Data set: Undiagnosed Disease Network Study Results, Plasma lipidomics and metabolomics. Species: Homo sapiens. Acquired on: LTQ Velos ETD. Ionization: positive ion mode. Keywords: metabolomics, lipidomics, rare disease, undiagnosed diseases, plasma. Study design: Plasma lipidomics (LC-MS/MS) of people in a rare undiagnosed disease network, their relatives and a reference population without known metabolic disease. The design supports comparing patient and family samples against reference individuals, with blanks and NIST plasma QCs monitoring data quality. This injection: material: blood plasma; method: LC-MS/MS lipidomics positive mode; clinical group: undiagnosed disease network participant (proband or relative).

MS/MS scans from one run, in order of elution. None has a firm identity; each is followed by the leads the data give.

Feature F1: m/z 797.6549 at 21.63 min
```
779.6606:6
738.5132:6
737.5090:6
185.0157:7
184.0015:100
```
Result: Tentative composition C46H90N2O6P+. This scan alone may not settle the call.

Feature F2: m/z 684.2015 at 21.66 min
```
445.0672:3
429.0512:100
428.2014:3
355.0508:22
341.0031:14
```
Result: Likely siloxane background ion. This scan alone may not settle the call. Estimated probability 0.93.

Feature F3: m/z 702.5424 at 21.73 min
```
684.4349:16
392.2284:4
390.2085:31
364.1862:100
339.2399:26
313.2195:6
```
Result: Ion formula C39H77NO7P+; adduct and structure open. This scan alone may not settle the call.

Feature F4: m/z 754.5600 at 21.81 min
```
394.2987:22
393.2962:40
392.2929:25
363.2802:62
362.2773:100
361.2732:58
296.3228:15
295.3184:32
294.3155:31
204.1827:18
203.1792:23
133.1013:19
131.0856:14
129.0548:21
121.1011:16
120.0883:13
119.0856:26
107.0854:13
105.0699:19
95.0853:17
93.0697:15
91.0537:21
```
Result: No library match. Formula: undetermined. Low-mass fragments fit 133.1013 C10H13+, 131.0856 C10H11+, 129.0548 C6H9O3+, 121.1011 C9H13+, 119.0856 C9H11+, 107.0854 C8H11+, 105.0699 C8H9+, 95.0853 C7H11+, 93.0697 C7H9+, 91.0537 C7H7+.

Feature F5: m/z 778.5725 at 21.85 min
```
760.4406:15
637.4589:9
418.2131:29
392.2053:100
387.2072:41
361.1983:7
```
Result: Ion formula C45H81NO7P+; adduct and structure open. This scan alone may not settle the call.

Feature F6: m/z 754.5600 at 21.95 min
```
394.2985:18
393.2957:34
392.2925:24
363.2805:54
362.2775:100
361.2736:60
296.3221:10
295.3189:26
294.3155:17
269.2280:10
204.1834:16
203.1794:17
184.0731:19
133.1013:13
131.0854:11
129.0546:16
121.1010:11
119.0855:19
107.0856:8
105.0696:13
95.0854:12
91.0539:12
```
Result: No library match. Formula: undetermined. Low-mass fragments fit 133.1013 C10H13+, 131.0854 C10H11+, 129.0546 C6H9O3+, 121.1010 C9H13+, 119.0855 C9H11+, 107.0856 C8H11+, 105.0696 C8H9+, 95.0854 C7H11+, 91.0539 C7H7+.

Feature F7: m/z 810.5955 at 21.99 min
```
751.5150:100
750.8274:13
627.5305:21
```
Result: Tentative composition C44H86NNaO8P+.

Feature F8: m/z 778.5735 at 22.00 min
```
760.4570:14
749.1038:5
637.4627:7
418.2010:18
392.1985:100 [C21H31NO4P+]
387.1962:38 [C26H27O3+]
361.1782:4
294.3051:3
```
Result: Tentative composition C45H81NO7P+.

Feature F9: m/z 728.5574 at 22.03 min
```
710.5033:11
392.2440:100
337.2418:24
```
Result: Tentative composition C41H79NO7P+. This scan alone may not settle the call.

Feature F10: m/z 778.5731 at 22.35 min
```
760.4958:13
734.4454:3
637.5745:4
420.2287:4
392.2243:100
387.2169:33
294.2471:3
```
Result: Ion formula C45H81NO7P+; adduct and structure open. This scan alone may not settle the call.

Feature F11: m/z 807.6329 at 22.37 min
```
748.5622:32 [C42H80NNaO6P+]
624.5693:100
146.9818:12 [C2H5NaO4P+]
```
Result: Tentatively the lipid SM 40:2;O2 (C45H89N2O6P, [M+Na]+). Estimated probability 0.51.

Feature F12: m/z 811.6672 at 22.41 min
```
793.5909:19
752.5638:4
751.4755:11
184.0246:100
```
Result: Tentative composition C47H92N2O6P+. This scan alone may not settle the call.

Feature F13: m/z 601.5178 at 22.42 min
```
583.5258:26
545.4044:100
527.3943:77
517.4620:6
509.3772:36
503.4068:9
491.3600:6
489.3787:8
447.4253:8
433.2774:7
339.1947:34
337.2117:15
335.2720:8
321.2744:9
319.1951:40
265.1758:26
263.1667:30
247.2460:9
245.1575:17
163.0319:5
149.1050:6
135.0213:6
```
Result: Tentative composition C39H69O4+. This scan alone may not settle the call. Some main peaks are unassigned, so the spectrum may be mixed.

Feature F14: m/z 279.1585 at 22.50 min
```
184.0732:9
166.0625:5
149.0232:100 [C8H5O3+]
```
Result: Ion C16H23O4+, likely [M+H]+ of C16H22O4; structure open. Estimated probability 0.86.
Possible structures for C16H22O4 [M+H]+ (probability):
  27% Dibutyl phthalate, CCCCOC(=O)c1ccccc1C(=O)OCCCC
  8% Diisobutyl phthalate, CC(C)COC(=O)c1ccccc1C(=O)OCC(C)C
  6% Octyl hydrogen phthalate, CCCCCCCCOC(=O)c1ccccc1C(=O)O
  59% something else

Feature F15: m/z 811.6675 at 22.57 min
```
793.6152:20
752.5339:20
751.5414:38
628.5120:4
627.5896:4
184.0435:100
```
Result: Ion C47H92N2O6P+, likely [M+H]+ of C47H91N2O6P; structure open. This scan alone may not settle the call. Estimated probability 0.75.

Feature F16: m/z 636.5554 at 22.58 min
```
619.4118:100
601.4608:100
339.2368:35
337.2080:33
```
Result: Tentative composition C39H74NO5+. This scan alone may not settle the call. Some main peaks are unassigned, so the spectrum may be mixed.

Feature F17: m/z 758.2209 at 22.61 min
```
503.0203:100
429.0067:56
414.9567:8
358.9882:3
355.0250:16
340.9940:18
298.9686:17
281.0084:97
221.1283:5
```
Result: Likely siloxane background ion. This scan alone may not settle the call. Estimated probability 0.93.

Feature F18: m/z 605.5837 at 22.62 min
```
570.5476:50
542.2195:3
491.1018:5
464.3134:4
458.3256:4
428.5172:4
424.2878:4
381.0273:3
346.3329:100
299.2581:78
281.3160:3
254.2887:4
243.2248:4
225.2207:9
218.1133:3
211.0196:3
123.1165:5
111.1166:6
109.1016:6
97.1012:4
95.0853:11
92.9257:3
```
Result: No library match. Formula: undetermined. Mass differences fit H2O + NH3 to 570.5476. Low-mass fragments fit 123.1165 C9H15+, 111.1166 C8H15+, 109.1016 C8H13+, 95.0853 C7H11+.

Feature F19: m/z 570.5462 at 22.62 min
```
570.5476:100 [C35H72NO4+ (precursor)]
299.2581:3 [C18H35O3+]
272.2968:19
254.2861:10
225.2213:18 [C15H29O+]
207.2105:3 [C15H27+]
172.2078:3
158.1920:3
149.1325:8 [C11H17+]
139.1118:2 [C9H15O+]
137.1325:5 [C10H17+]
135.1169:16 [C10H15+]
123.1169:11 [C9H15+]
121.1012:17 [C9H13+]
111.1173:6 [C8H15+]
110.1076:2
109.1010:23 [C8H13+]
107.0854:4 [C8H11+]
97.1012:9 [C7H13+]
96.0916:4
95.0853:33 [C7H11+]
93.0696:4 [C7H9+]
```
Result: Tentative composition C35H72NO4+. This scan alone may not settle the call. Estimated probability 0.71.

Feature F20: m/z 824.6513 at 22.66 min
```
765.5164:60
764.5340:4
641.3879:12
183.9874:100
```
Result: Ion formula C48H91NO7P+; adduct and structure open. This scan alone may not settle the call.

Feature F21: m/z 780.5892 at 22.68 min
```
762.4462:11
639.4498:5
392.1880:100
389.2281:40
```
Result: Tentative composition C45H83NO7P+.

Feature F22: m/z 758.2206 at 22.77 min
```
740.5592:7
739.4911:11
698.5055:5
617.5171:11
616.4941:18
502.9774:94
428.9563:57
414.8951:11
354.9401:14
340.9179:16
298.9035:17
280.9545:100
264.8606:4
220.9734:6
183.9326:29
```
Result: Likely siloxane background ion. This scan alone may not settle the call. Estimated probability 0.93.
